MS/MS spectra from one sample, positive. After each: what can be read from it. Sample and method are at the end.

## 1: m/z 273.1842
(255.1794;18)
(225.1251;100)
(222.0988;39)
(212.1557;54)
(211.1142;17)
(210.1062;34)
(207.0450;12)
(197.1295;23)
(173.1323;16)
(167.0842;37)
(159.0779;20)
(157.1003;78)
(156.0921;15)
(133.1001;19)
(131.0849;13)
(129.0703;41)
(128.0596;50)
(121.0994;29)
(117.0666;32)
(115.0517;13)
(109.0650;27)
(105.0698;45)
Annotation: Fragments: 225.1251 C16H17O+, 157.1003 C12H13+. [M+H]+ of C18H24O2, probably Galaxolidone, CC1COC(=O)c2cc3c(cc21)C(C)(C)C(C)C3(C)C. It comes off at 726 s.
Structure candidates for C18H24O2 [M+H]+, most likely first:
  Galaxolidone, CC1COC(=O)c2cc3c(cc21)C(C)(C)C(C)C3(C)C: 72%
  something else: 28%

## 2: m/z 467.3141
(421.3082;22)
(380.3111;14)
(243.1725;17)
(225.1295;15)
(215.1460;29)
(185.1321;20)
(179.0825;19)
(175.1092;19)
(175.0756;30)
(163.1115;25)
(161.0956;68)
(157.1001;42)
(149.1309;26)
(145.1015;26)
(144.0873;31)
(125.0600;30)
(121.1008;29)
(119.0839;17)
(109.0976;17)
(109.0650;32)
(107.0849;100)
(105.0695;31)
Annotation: Precursor loses CH2O2 to 421.3082. Fragments: 161.0956 C11H13O+, 157.1001 C12H13+, 109.0650 C7H9O+, 107.0849 C8H11+. Tentative composition C30H43O4+. It comes off at 693 s.

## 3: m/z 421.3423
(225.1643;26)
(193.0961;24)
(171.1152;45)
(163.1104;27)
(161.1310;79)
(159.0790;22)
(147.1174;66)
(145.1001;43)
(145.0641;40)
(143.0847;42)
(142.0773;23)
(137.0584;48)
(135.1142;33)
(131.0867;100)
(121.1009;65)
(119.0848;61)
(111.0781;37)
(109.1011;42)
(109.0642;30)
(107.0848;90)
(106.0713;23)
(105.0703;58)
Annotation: By mass alone: 147.1174 C11H15+, 121.1009 C9H13+, 109.1011 C8H13+, 105.0703 C8H9+. It comes off at 735 s.

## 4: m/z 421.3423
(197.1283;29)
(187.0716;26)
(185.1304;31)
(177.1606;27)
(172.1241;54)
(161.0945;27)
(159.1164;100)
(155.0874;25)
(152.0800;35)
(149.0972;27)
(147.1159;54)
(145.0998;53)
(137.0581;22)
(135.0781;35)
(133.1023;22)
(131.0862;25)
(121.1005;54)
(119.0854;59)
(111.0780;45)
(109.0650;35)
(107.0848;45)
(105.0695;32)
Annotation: By mass alone: 159.1164 C12H15+, 131.0862 C10H11+, 121.1005 C9H13+, 119.0854 C9H11+, 105.0695 C8H9+. It comes off at 744 s.

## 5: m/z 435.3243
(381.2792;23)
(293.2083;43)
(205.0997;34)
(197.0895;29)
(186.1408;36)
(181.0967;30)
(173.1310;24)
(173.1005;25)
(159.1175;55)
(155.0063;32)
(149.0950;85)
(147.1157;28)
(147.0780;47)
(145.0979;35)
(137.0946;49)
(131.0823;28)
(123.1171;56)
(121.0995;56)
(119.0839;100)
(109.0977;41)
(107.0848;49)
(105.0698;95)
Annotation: By mass alone: 123.1171 C9H15+, 105.0698 C8H9+. It comes off at 739 s.

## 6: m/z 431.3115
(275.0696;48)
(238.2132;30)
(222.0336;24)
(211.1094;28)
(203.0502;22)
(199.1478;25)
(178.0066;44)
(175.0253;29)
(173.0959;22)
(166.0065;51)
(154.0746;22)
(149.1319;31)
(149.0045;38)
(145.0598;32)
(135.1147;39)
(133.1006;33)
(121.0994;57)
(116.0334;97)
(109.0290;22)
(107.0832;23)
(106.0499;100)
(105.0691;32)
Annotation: By mass alone: 149.1319 C11H17+, 133.1006 C10H13+, 116.0334 C4H6NO3+, 109.0290 C6H5O2+, 106.0499 C3H8NO3+. It comes off at 710 s.

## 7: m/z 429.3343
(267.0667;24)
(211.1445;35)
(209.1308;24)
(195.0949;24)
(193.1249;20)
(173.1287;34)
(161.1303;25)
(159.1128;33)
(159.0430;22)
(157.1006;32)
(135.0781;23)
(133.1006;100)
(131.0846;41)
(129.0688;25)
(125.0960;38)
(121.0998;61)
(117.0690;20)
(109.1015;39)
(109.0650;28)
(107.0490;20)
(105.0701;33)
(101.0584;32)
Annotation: Tentative composition C28H45O3+. It comes off at 737 s.

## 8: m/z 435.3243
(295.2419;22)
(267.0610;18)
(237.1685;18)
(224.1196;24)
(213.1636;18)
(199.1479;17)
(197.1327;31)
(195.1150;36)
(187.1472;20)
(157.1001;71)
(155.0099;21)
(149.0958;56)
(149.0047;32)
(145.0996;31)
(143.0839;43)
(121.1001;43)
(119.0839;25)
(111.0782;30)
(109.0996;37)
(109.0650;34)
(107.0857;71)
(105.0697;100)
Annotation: Tentative composition C30H43O2+. Another ion of the same compound would help confirm this. It comes off at 743 s.

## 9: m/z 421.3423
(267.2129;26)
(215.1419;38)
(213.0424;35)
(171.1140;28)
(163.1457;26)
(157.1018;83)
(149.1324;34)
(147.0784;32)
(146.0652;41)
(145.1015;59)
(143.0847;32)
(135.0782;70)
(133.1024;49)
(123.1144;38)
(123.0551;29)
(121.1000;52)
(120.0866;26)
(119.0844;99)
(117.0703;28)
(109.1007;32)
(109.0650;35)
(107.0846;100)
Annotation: By mass alone: 149.1324 C11H17+, 145.1015 C11H13+, 117.0703 C9H9+, 109.1007 C8H13+. It comes off at 695 s.

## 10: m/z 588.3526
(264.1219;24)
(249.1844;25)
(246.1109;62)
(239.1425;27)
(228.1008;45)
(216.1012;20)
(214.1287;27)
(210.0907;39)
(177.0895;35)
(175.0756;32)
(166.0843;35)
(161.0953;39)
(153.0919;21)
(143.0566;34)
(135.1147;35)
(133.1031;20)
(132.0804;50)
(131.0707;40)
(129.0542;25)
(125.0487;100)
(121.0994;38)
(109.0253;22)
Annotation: By mass alone: 153.0919 C9H13O2+, 132.0804 C9H10N+. It comes off at 694 s.

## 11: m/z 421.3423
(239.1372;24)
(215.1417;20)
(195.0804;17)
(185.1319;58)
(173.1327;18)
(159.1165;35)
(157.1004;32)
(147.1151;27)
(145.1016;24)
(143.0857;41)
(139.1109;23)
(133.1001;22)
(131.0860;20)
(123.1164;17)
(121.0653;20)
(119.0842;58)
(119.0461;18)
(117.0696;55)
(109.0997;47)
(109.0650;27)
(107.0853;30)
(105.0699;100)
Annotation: Tentative formulas, best first: C25H45N2O3+ (96% of fragment height). The first would be C25H44N2O3 as [M+H]+. Assuming C25H45N2O3+: main product ions: 185.1319 C14H17+, 143.0857 C11H11+, 119.0842 C9H11+, 117.0696 C9H9+, 109.0997 C8H13+, 105.0699 C8H9+. It comes off at 736 s.

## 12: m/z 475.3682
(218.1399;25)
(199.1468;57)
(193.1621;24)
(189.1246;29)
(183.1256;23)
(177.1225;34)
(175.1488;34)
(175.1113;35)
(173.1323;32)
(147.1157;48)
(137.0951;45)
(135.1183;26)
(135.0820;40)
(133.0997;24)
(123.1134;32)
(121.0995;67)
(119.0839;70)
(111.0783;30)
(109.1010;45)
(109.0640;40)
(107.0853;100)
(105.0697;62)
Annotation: By mass alone: 173.1323 C13H17+, 109.1010 C8H13+, 107.0853 C8H11+, 105.0697 C8H9+. It comes off at 743 s.

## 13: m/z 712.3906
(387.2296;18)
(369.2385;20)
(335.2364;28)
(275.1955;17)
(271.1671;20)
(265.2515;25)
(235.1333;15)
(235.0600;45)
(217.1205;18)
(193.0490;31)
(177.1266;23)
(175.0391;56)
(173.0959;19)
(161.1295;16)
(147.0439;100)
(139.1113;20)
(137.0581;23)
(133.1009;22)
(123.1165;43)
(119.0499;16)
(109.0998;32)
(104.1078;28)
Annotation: By mass alone: 133.1009 C10H13+, 123.1165 C9H15+, 104.1078 C5H14NO+. Possible markers: 104.1078 (choline). Tentative formulas, best first: C36H58NO13+ (96% of fragment height). It comes off at 745 s.

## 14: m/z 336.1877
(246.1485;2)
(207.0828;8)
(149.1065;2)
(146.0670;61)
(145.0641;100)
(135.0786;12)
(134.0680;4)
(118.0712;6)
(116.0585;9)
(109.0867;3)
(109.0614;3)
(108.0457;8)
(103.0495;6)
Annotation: Ion C19H27O5+, likely [M+H]+ of C19H26O5; structure open. The selected precursor is its M+1 isotope peak. It comes off at 711 s.

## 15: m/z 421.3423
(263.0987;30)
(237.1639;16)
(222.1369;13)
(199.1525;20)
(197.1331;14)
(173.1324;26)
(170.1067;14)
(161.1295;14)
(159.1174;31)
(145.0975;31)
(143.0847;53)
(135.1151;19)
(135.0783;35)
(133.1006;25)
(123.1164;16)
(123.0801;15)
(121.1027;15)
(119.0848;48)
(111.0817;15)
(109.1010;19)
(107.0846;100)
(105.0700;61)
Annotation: Tentative formulas, best first: C25H45N2O3+ (70% of fragment height). The first would be C25H44N2O3 as [M+H]+. Assuming C25H45N2O3+: assigned ions: 143.0847 C11H11+, 119.0848 C9H11+, 107.0846 C8H11+, 105.0700 C8H9+. It comes off at 693 s.

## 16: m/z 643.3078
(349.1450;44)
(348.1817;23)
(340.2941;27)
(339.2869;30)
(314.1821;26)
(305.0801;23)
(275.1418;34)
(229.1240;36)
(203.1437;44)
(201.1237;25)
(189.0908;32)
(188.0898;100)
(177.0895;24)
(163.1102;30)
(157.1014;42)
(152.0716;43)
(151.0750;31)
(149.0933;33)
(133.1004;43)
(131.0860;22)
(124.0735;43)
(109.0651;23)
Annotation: Tentative composition C30H52KO12+. Another ion of the same compound would help confirm this. It comes off at 703 s.

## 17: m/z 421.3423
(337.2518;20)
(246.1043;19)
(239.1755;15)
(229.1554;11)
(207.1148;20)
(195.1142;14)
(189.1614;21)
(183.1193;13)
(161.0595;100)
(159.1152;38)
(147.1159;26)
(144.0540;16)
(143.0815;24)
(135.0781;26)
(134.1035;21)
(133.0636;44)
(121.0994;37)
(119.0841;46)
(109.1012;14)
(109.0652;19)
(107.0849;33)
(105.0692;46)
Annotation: By mass alone: 109.1012 C8H13+, 107.0849 C8H11+. It comes off at 739 s.

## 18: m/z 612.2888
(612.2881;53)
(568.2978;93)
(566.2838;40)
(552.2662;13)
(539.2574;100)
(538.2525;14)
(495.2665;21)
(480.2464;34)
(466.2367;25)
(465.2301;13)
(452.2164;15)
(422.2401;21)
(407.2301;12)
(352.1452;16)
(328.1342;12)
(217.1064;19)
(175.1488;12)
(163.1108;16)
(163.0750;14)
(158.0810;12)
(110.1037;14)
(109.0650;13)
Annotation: Precursor loses CO2 to 568.2978, CH2O2 to 566.2838, C2H4O2 to 552.2662, C5H8O4 to 480.2464. It comes off at 716 s.

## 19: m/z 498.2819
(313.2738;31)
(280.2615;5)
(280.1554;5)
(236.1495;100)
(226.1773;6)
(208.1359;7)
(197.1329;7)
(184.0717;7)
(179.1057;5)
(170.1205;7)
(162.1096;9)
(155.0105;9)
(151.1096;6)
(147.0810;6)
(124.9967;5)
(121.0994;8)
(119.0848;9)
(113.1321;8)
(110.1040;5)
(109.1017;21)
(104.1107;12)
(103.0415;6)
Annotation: Assigned ions: 313.2738 C19H37O3+, 236.1495 C10H22NO5+, 155.0105 C3H8O5P+, 109.1017 C8H13+. Likely the lipid LPS 16:0 (C22H44NO9P, [M+H]+). It comes off at 701 s.

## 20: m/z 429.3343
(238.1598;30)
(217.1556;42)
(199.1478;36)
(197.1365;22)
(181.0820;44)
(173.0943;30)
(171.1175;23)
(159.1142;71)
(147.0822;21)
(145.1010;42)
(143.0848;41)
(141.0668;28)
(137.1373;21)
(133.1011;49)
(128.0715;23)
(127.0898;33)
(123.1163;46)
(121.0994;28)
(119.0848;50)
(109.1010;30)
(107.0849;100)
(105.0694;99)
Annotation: By mass alone: 145.1010 C11H13+, 133.1011 C10H13+, 123.1163 C9H15+, 107.0849 C8H11+, 105.0694 C8H9+. It comes off at 731 s.

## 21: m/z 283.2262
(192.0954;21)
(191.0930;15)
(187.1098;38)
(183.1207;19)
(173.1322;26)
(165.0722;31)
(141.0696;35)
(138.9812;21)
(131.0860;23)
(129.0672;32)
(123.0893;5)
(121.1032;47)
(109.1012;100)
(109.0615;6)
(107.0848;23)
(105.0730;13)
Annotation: By mass alone: 109.1012 C8H13+. It comes off at 709 s.

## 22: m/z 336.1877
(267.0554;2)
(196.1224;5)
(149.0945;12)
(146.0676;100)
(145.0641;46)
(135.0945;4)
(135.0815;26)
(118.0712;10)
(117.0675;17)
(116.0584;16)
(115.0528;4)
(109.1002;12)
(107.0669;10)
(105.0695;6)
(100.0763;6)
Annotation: Tentative composition C19H27O5+. The selected precursor is its M+1 isotope peak. It comes off at 710 s.

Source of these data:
Sample origin: Oldenlandia diffusa
Mass spectrometer: 6545 Q-TOF LC/MS
Preparation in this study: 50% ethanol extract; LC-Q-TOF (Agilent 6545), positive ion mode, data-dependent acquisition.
Study design: Herbal medicine extract of Oldenlandia diffusa (BHSSC) was prepared with 50% ethanol and profiled by LC-Q-TOF in positive ion mode. Five replicate data-dependent acquisition runs are provided with no comparison groups.
Extract: 50% ethanol
Material: herbal medicine (traditional Chinese medicine) extract
Project: TCM BHSSC 50% EtOH extract Positive ion data
